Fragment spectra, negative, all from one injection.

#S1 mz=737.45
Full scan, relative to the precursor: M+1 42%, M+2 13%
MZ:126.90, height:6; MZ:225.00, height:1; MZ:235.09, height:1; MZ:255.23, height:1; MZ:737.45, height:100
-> Composition C37H69O12S-; not identified further. A better scan would help confirm this. RT = 9.3 min

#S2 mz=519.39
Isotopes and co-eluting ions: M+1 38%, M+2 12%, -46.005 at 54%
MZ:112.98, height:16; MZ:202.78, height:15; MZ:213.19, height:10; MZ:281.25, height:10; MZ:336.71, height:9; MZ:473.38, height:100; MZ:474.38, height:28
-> Composition C28H55O8-; not identified further. A better scan would help confirm this. Confidence 0.91. RT = 9.3 min

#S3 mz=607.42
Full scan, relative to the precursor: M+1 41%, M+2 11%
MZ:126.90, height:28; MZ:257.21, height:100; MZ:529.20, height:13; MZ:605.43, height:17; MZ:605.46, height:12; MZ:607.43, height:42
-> Best ion formula, uncertain: C35H59O8-. Another ion of the same compound would help confirm this. Confidence 0.52. RT = 9.3 min

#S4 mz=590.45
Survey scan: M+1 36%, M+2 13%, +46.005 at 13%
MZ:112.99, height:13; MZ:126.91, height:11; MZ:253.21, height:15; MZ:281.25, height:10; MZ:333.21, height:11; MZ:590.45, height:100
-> Composition C32H64NO6S-; not identified further. A better scan would help confirm this. RT = 9.3 min

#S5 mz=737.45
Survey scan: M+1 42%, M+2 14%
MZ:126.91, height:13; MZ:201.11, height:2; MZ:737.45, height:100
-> Composition C37H69O12S-; not identified further. A better scan would help confirm this. RT = 9.3 min

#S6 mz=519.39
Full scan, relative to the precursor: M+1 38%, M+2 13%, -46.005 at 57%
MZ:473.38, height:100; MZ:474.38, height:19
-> Composition C28H55O8-; not identified further. A better scan would help confirm this. Confidence 0.95. RT = 9.3 min

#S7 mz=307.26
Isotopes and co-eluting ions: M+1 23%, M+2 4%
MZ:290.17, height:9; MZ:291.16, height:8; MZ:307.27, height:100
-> Best ion formula, uncertain: C20H35O2-. A better scan would help confirm this. RT = 9.4 min

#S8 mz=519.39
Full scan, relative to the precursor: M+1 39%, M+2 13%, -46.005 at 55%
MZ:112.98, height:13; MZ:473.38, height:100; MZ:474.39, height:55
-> Composition C28H55O8-; not identified further. A better scan would help confirm this. RT = 9.4 min

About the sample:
Organism: Asparagopsis taxiformis
Acquired on: Bruker timsTOF
Study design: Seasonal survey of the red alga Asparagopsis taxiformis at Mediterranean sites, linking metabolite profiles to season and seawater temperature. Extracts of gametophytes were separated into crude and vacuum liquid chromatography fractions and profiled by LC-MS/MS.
Extract: crude extract
Material: gametophyte thalli
Time: Fall
Sampling year: 2021
Data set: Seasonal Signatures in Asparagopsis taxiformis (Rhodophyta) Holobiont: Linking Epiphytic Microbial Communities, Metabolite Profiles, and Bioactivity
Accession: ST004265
